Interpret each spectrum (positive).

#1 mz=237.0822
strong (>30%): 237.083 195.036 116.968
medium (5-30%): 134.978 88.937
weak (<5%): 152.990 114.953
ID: Reads as calcium adduct ion (CaC8H21O3S+). Retention time: 5.4 min.

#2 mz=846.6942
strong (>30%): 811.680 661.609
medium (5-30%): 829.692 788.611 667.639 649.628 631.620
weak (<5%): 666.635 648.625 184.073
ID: Ion formula C48H96NO10+; adduct and structure open. Retention time: 8.2 min.

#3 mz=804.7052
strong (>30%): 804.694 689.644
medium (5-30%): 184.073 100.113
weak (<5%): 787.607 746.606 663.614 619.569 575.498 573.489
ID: Tentative composition C50H94NO6+. Retention time: 9.2 min.
Peaks: 689.644 = C45H85O4+; 619.569 = C40H75O4+; 184.073 = C9H12O4+•

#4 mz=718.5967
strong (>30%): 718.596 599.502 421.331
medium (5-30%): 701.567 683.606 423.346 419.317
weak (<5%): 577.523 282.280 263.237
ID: C44H80NO6+; most likely C44H76O6 as [M+NH4]+. No structure assigned. Retention time: 8.5 min.
Peaks: 718.596 = precursor; 599.502 = C39H67O4+; 577.523 = C37H69O4+; 423.346 = C26H47O4+; 421.331 = C26H45O4+; 419.317 = C26H43O4+; 282.280 = C18H36NO+; 263.237 = C18H31O+

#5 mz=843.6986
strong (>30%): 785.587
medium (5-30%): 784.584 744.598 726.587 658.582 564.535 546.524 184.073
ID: Tentative composition C48H95N2O9+. This ion alone may not settle the call. Some main peaks are unassigned, so the spectrum may be mixed. Retention time: 6.7 min.

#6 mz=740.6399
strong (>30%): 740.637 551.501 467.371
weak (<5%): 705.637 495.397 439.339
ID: Tentative composition C44H86NO7+. This scan alone may not settle the call. Retention time: 8.5 min.

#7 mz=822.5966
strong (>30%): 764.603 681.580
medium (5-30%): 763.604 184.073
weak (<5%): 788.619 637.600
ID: Ion formula C47H85NO8P+; adduct and structure open. Retention time: 7.5 min.

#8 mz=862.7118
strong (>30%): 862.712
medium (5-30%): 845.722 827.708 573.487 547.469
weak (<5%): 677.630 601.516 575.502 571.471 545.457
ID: Probably HexCer 44:1;O2, C50H97NO8, as [M+Na]+. This ion alone may not settle the call. Retention time: 8.9 min.
Peaks: 862.712 = precursor; 601.516 = C37H70NaO4+; 573.487 = C35H66NaO4+; 571.471 = C35H64NaO4+; 547.469 = C33H64NaO4+; 545.457 = C33H62NaO4+

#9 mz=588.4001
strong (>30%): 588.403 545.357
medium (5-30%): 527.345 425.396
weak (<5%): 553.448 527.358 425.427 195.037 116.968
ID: A weak lead: LPE 24:0, C29H60NO7P, [M+Na]+. This ion alone may not settle the call. Retention time: 5.4 min.
Peaks: 588.403 = precursor; 545.357 = C27H55NaO7P+ loss of C2H5N

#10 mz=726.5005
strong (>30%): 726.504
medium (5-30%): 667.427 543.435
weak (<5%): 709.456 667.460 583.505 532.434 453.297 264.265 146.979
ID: Ion formula C38H74NNaO8P+; adduct and structure open. Class: Glycerophospholipids. Retention time: 5.7 min.
Peaks: 726.504 = precursor; 583.505 = C37H68NaO3+; 532.434 = C31H59NNaO4+; 453.297 = C22H46O7P+; 264.265 = C16H35NNa+

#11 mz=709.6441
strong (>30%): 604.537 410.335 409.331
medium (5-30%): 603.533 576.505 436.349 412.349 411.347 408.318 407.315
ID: Tentative composition C43H85N2O5+. This ion alone may not settle the call. Retention time: 9.0 min.

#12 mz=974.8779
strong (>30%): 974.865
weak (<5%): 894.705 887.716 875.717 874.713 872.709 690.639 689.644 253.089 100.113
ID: Small ions: 100.113 C6H14N+. No confident formula. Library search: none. Retention time: 9.5 min.

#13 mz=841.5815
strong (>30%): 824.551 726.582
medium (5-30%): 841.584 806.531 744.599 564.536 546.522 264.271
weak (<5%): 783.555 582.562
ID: Tentative composition C42H85N2O12S+. This ion alone may not settle the call. Retention time: 5.5 min.
Peaks: 841.584 = precursor; 744.599 = C42H82NO9+ loss of H3NO3S; 726.582 = C41H78N2O8+•; 564.536 = C36H70NO3+; 264.271 = C18H34N+

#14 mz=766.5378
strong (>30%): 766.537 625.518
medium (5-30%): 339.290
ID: Ion formula C43H77NO8P+; adduct and structure open. Retention time: 6.6 min.

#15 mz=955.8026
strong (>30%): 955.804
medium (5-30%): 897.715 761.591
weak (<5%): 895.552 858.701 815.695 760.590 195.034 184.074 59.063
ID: Tentative composition C59H107N2O7+. This ion alone may not settle the call. Retention time: 9.1 min.

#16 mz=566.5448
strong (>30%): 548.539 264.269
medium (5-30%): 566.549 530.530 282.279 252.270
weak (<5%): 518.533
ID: A weak lead: Cer 36:1;O2, C36H71NO3, [M+H]+. Retention time: 7.6 min.
Peaks: 566.549 = precursor; 548.539 = C36H70NO2+ loss of H2O; 530.530 = C36H68NO+ loss of 2 H2O; 282.279 = C18H36NO+; 264.269 = C18H34N+; 252.270 = C17H34N+

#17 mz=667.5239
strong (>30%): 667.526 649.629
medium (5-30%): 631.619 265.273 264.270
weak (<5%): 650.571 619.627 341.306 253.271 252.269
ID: Ion formula C41H72NaO5+; adduct and structure open. This ion alone may not settle the call. Retention time: 8.2 min.

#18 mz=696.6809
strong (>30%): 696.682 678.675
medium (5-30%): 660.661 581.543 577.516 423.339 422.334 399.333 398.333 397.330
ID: Neutral losses: H2O to 678.675, 2 H2O to 660.661. No confident formula. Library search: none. Retention time: 8.9 min.

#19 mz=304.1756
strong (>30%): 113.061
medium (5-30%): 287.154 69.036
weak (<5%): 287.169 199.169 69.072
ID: Tentative composition C14H26NO6+. The call may need more than this one scan. Retention time: 8.8 min.
Peaks: 199.169 = C12H23O2+; 113.061 = C6H9O2+
Structure candidates for C14H22O6 [M+NH4]+, most likely first: C=C(C)C(=O)OCCOCCOCCOC(=O)C(=C)C: 0.33; something else: 0.67

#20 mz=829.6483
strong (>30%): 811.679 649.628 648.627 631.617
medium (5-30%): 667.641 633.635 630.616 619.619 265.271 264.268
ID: Tentative composition C49H90NaO8+. This ion alone may not settle the call. Retention time: 8.3 min.
Peaks: 648.627 = C46H80O+•; 630.616 = C46H78+•

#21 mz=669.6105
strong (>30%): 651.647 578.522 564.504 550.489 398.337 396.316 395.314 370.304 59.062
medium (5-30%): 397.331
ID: Tentative composition C40H81N2O5+. This ion alone may not settle the call. Retention time: 8.8 min.

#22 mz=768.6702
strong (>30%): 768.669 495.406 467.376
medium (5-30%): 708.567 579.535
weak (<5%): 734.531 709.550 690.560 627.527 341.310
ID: Tentative composition C46H90NO7+. Retention time: 8.9 min.
Peaks: 768.669 = precursor; 579.535 = C37H71O4+; 495.406 = C30H55O5+; 467.376 = C28H51O5+

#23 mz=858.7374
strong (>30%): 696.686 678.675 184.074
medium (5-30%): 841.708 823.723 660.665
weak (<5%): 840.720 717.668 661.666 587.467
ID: Neutral losses: C6H10O5 to 696.686, C6H12O6 to 678.675. No confident formula. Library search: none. Retention time: 8.9 min.

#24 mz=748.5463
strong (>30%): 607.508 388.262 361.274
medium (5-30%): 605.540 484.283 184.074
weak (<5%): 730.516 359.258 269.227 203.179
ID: Tentative composition C40H79NO9P+. Retention time: 6.5 min.
Peaks: 607.508 = C34H72O6P+; 388.262 = C20H39NO4P+; 361.274 = C23H37O3+; 203.179 = C15H23+; 184.074 = C5H15NO4P+

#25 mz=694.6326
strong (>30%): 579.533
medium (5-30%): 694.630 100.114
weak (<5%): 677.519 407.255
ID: Formula candidates: C43H84NO5+ (49% of fragment height). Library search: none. Retention time: 8.1 min.

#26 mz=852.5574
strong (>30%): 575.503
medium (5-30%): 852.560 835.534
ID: C43H83NO13P+; most likely C43H79O13P as [M+NH4]+. No structure assigned. Retention time: 5.3 min.
Peaks: 852.560 = precursor; 835.534 = C43H80O13P+ loss of NH3; 575.503 = C37H67O4+

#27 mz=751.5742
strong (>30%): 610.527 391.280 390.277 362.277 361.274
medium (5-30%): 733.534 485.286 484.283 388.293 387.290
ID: Formula candidates: C43H80N2O6P+ (88% of fragment height). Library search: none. Retention time: 6.9 min.

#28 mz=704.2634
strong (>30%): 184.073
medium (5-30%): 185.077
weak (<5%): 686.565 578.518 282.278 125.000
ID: No confident formula. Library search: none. Retention time: 6.2 min.

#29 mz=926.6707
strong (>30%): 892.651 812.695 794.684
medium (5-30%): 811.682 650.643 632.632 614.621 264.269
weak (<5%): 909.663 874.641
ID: Tentative composition C48H97N2O12S+. What was isolated is the M+1 isotope of that ion. Retention time: 7.2 min.

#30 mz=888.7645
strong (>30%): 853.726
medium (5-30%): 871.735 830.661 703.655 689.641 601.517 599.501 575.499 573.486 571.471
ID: C55H102NO7+; most likely C55H98O7 as [M+NH4]+. No structure assigned. This scan alone may not settle the call. Retention time: 9.0 min.
Peaks: 853.726 = C55H97O6+ loss of H2O + NH3; 573.486 = C37H65O4+; 571.471 = C37H63O4+

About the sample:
Source: Mus musculus
Study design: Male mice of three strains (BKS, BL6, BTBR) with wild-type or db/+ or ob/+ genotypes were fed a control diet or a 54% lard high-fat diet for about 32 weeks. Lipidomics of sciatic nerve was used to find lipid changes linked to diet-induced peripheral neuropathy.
Sample metadata: strain: BTBR; genotype: ob/+ heterozygote; time: 36 weeks of age; treatment: high-fat diet (54% kcal lard); material: sciatic nerve; method: QTOF positive mode
Study: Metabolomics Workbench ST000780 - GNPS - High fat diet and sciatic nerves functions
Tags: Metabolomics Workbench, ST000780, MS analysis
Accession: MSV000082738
